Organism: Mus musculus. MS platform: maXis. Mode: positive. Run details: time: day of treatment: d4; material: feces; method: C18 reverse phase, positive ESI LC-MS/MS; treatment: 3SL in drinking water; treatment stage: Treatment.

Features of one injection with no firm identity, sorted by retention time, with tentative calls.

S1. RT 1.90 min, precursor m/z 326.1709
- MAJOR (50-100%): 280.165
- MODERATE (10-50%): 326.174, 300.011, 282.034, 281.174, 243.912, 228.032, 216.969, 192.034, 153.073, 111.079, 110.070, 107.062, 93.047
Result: Ranked ion formulas (unconfirmed): C15H24N3O5+ 0.29. Losses from the precursor: CH2O2 to 280.165.

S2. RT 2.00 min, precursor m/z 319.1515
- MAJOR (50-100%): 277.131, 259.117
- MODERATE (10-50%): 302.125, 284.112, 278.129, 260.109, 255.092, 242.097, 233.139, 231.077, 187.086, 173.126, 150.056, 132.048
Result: Ion formula probably C14H19N6O3+. A better scan would help confirm this. Confidence 0.72.
Fragment ions: 150.056 C8H8NO2+; 187.086 C11H11N2O+; 231.077 C12H11N2O3+; 233.139 C12H17N4O+; 259.117 C13H15N4O2+; 277.131 C13H17N4O3+; 284.112 C14H14N5O2+; 302.125 C14H16N5O3+

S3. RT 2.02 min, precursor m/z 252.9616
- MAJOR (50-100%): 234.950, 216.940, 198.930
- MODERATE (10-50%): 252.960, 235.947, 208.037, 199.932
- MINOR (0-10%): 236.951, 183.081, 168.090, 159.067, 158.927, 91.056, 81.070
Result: Likely inorganic or metal-containing ion. A better scan would help confirm this. Confidence 0.78.

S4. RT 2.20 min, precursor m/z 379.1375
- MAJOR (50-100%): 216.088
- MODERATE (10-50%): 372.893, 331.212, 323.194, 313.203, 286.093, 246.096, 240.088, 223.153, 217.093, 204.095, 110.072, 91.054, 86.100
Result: Small ions: 91.054 C7H7+.

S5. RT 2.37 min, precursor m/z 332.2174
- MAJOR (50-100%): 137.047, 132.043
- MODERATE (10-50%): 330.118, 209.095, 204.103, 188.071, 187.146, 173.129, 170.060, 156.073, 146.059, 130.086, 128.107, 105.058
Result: Likely formula C15H29N3O5 ([M+H]+, ion C15H30N3O5+). A better scan would help confirm this. Confidence 0.89.
Fragment ions: 128.107 C7H14NO+; 130.086 C6H12NO2+; 146.059 C9H8NO+; 170.060 C11H8NO+; 173.129 C8H17N2O2+; 187.146 C9H19N2O2+; 204.103 C12H14NO2+
Ranked candidates for C15H29N3O5 [M+H]+: 0.15 Thr-Val-Ile, CCC(C)C(NC(=O)C(NC(=O)C(N)C(C)O)C(C)C)C(=O)O; 0.14 Thr-Val-Leu, CC(C)CC(NC(=O)C(NC(=O)C(N)C(C)O)C(C)C)C(=O)O; 0.71 none of these

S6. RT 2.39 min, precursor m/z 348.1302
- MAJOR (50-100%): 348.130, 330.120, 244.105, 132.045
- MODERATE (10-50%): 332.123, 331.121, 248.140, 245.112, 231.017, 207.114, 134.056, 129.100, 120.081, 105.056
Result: Losses from the precursor: H2O to 330.120. Small ions: 120.081 C8H10N+.

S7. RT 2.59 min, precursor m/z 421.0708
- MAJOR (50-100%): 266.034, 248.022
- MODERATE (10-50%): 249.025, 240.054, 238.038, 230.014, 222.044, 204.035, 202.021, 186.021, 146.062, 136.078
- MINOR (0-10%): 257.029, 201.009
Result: Ranked ion formulas (unconfirmed): C18H17N2O8S+ 0.17.

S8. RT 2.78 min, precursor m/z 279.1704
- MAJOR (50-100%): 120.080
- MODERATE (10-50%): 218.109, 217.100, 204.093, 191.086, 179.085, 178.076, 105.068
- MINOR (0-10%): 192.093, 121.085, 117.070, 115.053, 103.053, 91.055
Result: Likely formula C15H22N2O3 ([M+H]+, ion C15H23N2O3+). Class: Carboxylic acids and derivatives. Confidence 0.88.
Fragment ions: 91.055 C7H7+; 103.053 C8H7+; 117.070 C9H9+; 120.080 C8H10N+; 179.085 C14H11+

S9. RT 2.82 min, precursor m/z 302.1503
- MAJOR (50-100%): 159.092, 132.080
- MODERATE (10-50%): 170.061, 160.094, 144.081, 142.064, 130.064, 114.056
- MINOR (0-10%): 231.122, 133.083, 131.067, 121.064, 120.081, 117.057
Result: [M+H]+ of C16H19N3O3; probably trp-pro, NC(Cc1c[nH]c2ccccc12)C(=O)N1CCCC1C(=O)O or a near isomer. Class: Carboxylic acids and derivatives. Confidence 0.82.
Fragment ions: 114.056 C5H8NO2+; 120.081 C8H10N+; 132.080 C9H10N+; 142.064 C10H8N+; 144.081 C10H10N+; 159.092 C10H11N2+; 170.061 C11H8NO+
Ranked candidates for C16H19N3O3 [M+H]+: 0.82 trp-pro, NC(Cc1c[nH]c2ccccc12)C(=O)N1CCCC1C(=O)O; 0.18 none of these

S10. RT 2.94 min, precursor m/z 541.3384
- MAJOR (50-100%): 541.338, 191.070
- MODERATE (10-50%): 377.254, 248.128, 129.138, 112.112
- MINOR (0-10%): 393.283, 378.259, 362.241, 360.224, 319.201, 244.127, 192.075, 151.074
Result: Likely formula C30H44N4O5 ([M+H]+, ion C30H45N4O5+). Confidence 0.87.
Fragment ions: 112.112 C7H14N+; 129.138 C7H17N2+; 191.070 C11H11O3+; 248.128 C14H18NO3+; 319.201 C18H27N2O3+; 362.241 C20H32N3O3+; 377.254 C20H33N4O3+; 393.283 C21H37N4O3+; 541.338 C30H45N4O5+ precursor

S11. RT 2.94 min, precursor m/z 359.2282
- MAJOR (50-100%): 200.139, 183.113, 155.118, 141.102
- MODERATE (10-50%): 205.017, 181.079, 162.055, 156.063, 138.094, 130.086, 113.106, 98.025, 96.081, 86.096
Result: Likely formula C16H30N4O5 ([M+H]+, ion C16H31N4O5+). Class: Polypeptides. A better scan would help confirm this. Confidence 0.90.
Fragment ions: 86.096 C5H12N+; 96.081 C6H10N+; 98.025 C4H4NO2+; 113.106 C6H13N2+; 130.086 C6H12NO2+; 141.102 C7H13N2O+; 155.118 C8H15N2O+; 162.055 C9H8NO2+; 183.113 C9H15N2O2+; 200.139 C9H18N3O2+
Ranked candidates for C16H30N4O5 [M+H]+: 0.27 Asn-Leu-Leu, CC(C)CC(NC(=O)C(CC(C)C)NC(=O)C(N)CC(N)=O)C(=O)O; 0.73 none of these

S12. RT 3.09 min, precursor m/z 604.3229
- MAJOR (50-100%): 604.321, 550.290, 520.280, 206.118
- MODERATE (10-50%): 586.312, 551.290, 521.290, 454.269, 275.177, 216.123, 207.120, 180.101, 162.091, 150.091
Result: Ranked ion formulas (unconfirmed): C31H46N3O9+ 0.22. Losses from the precursor: H2O to 586.312, 3 H2O to 550.290.

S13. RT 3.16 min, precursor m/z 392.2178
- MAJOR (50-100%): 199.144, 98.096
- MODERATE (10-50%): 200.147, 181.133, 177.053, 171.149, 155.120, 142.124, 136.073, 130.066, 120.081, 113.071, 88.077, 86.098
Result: Ion formula probably C20H30N3O5+. A better scan would help confirm this. Confidence 0.78.
Fragment ions: 88.077 C4H10NO+; 98.096 C6H12N+; 113.071 C5H9N2O+; 120.081 C8H10N+; 130.066 C9H8N+; 142.124 C8H16NO+; 171.149 C9H19N2O+; 181.133 C10H17N2O+; 199.144 C10H19N2O2+

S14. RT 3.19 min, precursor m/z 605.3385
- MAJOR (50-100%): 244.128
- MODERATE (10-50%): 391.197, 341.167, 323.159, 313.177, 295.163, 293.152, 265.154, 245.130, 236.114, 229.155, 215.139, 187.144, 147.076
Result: Likely formula C27H48N4O11 ([M+H]+, ion C27H49N4O11+). A better scan would help confirm this. Confidence 0.84.
Fragment ions: 147.076 C5H11N2O3+; 187.144 C9H19N2O2+; 215.139 C10H19N2O3+; 229.155 C11H21N2O3+; 236.114 C9H18NO6+; 244.128 C10H18N3O4+; 265.154 C14H21N2O3+; 313.177 C15H25N2O5+; 323.159 C16H23N2O5+; 341.167 C11H25N4O8+; 391.197 C18H31O9+

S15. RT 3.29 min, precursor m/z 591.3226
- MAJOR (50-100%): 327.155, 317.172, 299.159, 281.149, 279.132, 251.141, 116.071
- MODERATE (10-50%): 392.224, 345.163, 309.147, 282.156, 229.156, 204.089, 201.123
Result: Likely formula C26H46N4O11 ([M+H]+, ion C26H47N4O11+). Confidence 0.71.
Fragment ions: 116.071 C5H10NO2+; 201.123 C9H17N2O3+; 229.156 C11H21N2O3+; 279.132 C14H19N2O4+; 281.149 C14H21N2O4+; 282.156 C11H24NO7+; 299.159 C14H23N2O5+; 317.172 C14H25N2O6+; 327.155 C15H23N2O6+

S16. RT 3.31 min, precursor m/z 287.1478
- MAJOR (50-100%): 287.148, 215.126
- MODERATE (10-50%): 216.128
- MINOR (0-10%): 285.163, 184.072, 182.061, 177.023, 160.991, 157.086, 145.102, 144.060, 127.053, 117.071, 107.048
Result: Likely formula C12H24O6 ([M+Na]+, ion C12H24NaO6+). Class: Carboxylic acids and derivatives. A better scan would help confirm this. Confidence 0.90.
Fragment ions: 107.048 C7H7O+; 215.126 C9H20NaO4+; 287.148 C12H24NaO6+ precursor
Ranked candidates for C12H24O6 [M+Na]+: 0.21 3-[2-[2-(2-propoxyethoxy)ethoxy]ethoxy]propanoic acid, CCCOCCOCCOCCOCCC(=O)O; 0.04 CC(O)COC(C)COC(C)COC(C)C(=O)O (in silico); 0.75 none of these

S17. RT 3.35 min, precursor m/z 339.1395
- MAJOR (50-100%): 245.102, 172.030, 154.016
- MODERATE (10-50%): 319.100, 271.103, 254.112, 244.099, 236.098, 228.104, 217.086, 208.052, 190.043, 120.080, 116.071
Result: Small ions: 116.071 C5H10NO2+.

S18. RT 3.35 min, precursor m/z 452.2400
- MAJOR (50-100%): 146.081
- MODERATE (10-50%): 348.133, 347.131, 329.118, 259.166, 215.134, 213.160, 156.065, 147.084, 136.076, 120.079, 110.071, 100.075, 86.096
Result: Ion formula probably C22H34N3O7+. A better scan would help confirm this. Confidence 0.82.
Fragment ions: 86.096 C5H12N+; 100.075 C5H10NO+; 110.071 C5H8N3+; 136.076 C8H10NO+; 146.081 C6H12NO3+; 156.065 C7H10NO3+; 213.160 C11H21N2O2+; 259.166 C12H23N2O4+

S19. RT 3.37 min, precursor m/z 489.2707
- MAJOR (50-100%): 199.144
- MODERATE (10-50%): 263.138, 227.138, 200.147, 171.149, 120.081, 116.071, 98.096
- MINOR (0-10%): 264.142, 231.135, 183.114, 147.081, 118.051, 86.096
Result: Ion formula probably C25H37N4O6+. Confidence 0.54.
Fragment ions: 86.096 C5H12N+; 98.096 C6H12N+; 116.071 C5H10NO2+; 118.051 C4H8NO3+; 120.081 C8H10N+; 147.081 C10H11O+; 171.149 C9H19N2O+; 183.114 C9H15N2O2+; 199.144 C10H19N2O2+; 227.138 C11H19N2O3+; 231.135 C10H19N2O4+; 263.138 C14H19N2O3+

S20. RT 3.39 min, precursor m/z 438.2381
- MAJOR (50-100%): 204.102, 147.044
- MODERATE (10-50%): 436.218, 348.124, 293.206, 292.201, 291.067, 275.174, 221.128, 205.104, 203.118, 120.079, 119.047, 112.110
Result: Likely Dicoumaroyl Spermidine, O=C(C=Cc1ccc(O)cc1)NCCCCNCCCNC(=O)C=Cc1ccc(O)cc1 (C25H31N3O4, [M+H]+). Confidence 0.73.
Fragment ions: 147.044 C9H7O2+ coumaroyl acylium; 203.118 C12H15N2O+; 204.102 C12H14NO2+ (piece *CCCNC(=O)C=Cc1ccc(O)cc1); 221.128 C12H17N2O2+ (piece *NCCCNC(=O)C=Cc1ccc(O)cc1); 275.174 C16H23N2O2+; 292.201 C16H26N3O2+
Ranked candidates for C25H31N3O4 [M+H]+: 0.73 Dicoumaroyl Spermidine, O=C(C=Cc1ccc(O)cc1)NCCCCNCCCNC(=O)C=Cc1ccc(O)cc1; 0.07 O=C1CC(c2ccc(O)cc2)NCCCN(C(=O)C=Cc2ccc(O)cc2)CCCCN1; 0.20 none of these

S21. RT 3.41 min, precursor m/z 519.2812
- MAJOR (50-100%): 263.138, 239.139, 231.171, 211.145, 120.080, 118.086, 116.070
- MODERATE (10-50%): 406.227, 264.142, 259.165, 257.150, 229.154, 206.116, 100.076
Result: Likely formula C26H38N4O7 ([M+H]+, ion C26H39N4O7+). Class: Carboxylic acids and derivatives. A better scan would help confirm this. Confidence 0.85.
Fragment ions: 100.076 C5H10NO+; 116.070 C5H10NO2+; 118.086 C5H12NO2+; 120.080 C8H10N+; 211.145 C11H19N2O2+; 229.154 C11H21N2O3+; 231.171 C11H23N2O3+; 239.139 C12H19N2O3+; 257.150 C12H21N2O4+; 259.165 C12H23N2O4+; 263.138 C14H19N2O3+

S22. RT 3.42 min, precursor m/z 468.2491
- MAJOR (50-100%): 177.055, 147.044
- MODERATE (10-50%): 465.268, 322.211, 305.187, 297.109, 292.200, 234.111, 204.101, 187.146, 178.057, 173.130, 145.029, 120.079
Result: [M+H]+ of C26H33N3O5; a weak lead is COc1cc(C=CC(=O)NCCCCNCCCNC(=O)C=Cc2ccc(O)cc2)ccc1O or something close to it. Confidence 0.52.
Fragment ions: 145.029 C9H5O2+; 147.044 C9H7O2+; 173.130 C8H17N2O2+; 177.055 C10H9O3+; 187.146 C9H19N2O2+; 204.101 C12H14NO2+; 234.111 C13H16NO3+; 292.200 C16H26N3O2+; 305.187 C17H25N2O3+; 322.211 C17H28N3O3+
Ranked candidates for C26H33N3O5 [M+H]+: 0.06 COc1cc(C=CC(=O)NCCCCNCCCNC(=O)C=Cc2ccc(O)cc2)ccc1O; 0.05 COc1cc(C=CC(=O)NCCCNCCCCNC(=O)C=Cc2ccc(O)cc2)ccc1O; 0.04 COc1cc(C=CC(=O)N(CCCCN)CCCNC(=O)C=Cc2ccc(O)cc2)ccc1O; 0.04 COc1cc(C=CC(=O)N(CCCN)CCCCNC(=O)C=Cc2ccc(O)cc2)ccc1O; 0.03 COc1cc(C=CC(=O)NCCCN(CCCCN)C(=O)C=Cc2ccc(O)cc2)ccc1O; 0.78 none of these

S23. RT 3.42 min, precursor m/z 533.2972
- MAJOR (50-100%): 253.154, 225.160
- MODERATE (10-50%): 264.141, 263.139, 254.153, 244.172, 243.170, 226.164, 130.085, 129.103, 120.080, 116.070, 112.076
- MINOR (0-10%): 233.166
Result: Likely formula C27H40N4O7 ([M+H]+, ion C27H41N4O7+). Confidence 0.90.
Fragment ions: 112.076 C6H10NO+; 116.070 C5H10NO2+; 120.080 C8H10N+; 129.103 C6H13N2O+; 130.085 C6H12NO2+; 225.160 C12H21N2O2+; 233.166 C14H21N2O+; 243.170 C12H23N2O3+; 253.154 C13H21N2O3+; 254.153 C17H20NO+; 263.139 C14H19N2O3+

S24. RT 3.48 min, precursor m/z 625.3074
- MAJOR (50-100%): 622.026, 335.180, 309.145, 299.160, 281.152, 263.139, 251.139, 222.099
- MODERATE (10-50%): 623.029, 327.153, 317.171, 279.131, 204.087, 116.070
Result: Likely formula C29H44N4O11 ([M+H]+, ion C29H45N4O11+). A better scan would help confirm this. Confidence 0.74.
Fragment ions: 116.070 C5H10NO2+; 204.087 C8H14NO5+; 222.099 C8H16NO6+; 251.139 C13H19N2O3+; 263.139 C14H19N2O3+; 299.160 C14H23N2O5+; 309.145 C15H21N2O5+; 317.171 C14H25N2O6+
Ranked candidates for C29H44N4O11 [M+H]+: 0.06 CC(C)CC(NC(=O)C(CO)NCC(=O)C(O)C(O)C(O)CO)C(=O)NC(Cc1ccccc1)C(=O)N1CCCC1C(=O)O (in silico); 0.05 CCC(C)C(NC(=O)C(CO)NCC(=O)C(O)C(O)C(O)CO)C(=O)NC(Cc1ccccc1)C(=O)N1CCCC1C(=O)O (in silico); 0.89 none of these

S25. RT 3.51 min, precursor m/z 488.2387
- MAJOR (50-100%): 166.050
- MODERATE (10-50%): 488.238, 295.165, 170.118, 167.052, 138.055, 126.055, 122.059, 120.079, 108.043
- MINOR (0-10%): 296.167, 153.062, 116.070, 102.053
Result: Small ions: 170.118 C9H16NO2+, 116.070 C5H10NO2+.

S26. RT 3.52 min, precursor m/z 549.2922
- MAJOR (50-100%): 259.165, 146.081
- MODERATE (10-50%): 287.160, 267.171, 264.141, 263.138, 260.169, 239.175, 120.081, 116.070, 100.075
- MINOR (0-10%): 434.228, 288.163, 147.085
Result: Ion formula probably C27H41N4O8+. Confidence 0.63.
Fragment ions: 100.075 C5H10NO+; 116.070 C5H10NO2+; 120.081 C8H10N+; 146.081 C6H12NO3+; 239.175 C13H23N2O2+; 259.165 C12H23N2O4+; 263.138 C14H19N2O3+; 267.171 C14H23N2O3+; 287.160 C13H23N2O5+; 434.228 C22H32N3O6+

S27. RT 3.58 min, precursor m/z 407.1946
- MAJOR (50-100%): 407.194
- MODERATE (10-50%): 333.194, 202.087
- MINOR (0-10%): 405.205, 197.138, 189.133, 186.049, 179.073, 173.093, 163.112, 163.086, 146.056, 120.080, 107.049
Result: Likely formula C22H28N2O4 ([M+Na]+, ion C22H28N2NaO4+). This ion alone may not settle the call. Confidence 0.71.
Fragment ions: 107.049 C7H7O+; 120.080 C8H10N+; 163.086 C9H11N2O+; 163.112 C11H15O+; 202.087 C12H12NO2+; 333.194 C20H26N2NaO+; 407.194 C22H28N2NaO4+ precursor

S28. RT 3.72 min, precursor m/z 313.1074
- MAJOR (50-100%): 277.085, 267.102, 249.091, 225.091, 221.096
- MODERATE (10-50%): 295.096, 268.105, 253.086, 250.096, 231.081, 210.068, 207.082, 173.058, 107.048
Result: Likely formula C18H16O5 ([M+H]+, ion C18H17O5+). Confidence 0.89.
Fragment ions: 107.048 C7H7O+; 207.082 C15H11O+; 221.096 C16H13O+; 225.091 C15H13O2+; 231.081 C17H11O+; 249.091 C17H13O2+; 253.086 C16H13O3+; 267.102 C17H15O3+; 277.085 C18H13O3+; 295.096 C18H15O4+

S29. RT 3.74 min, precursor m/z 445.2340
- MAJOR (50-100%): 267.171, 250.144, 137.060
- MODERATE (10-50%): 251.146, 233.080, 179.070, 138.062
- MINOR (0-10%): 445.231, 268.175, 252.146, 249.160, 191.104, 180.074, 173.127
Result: [M+H]+ of C24H32N2O6; best candidate, uncertain: JBIR-94, COc1cc(CCC(=O)NCCCCNC(=O)CCc2ccc(O)c(OC)c2)ccc1O. Class: Phenols. Confidence 0.59.
Fragment ions: 137.060 C8H9O2+; 179.070 C10H11O3+; 233.080 C13H13O4+; 249.160 C14H21N2O2+; 250.144 C14H20NO3+; 267.171 C14H23N2O3+; 445.231 C24H33N2O6+ precursor
Ranked candidates for C24H32N2O6 [M+H]+: 0.59 JBIR-94, COc1cc(CCC(=O)NCCCCNC(=O)CCc2ccc(O)c(OC)c2)ccc1O; 0.03 COc1ccc(CCC(=O)NCCCCNC(=O)CCc2ccc(OC)c(O)c2)cc1O (in silico); 0.38 none of these
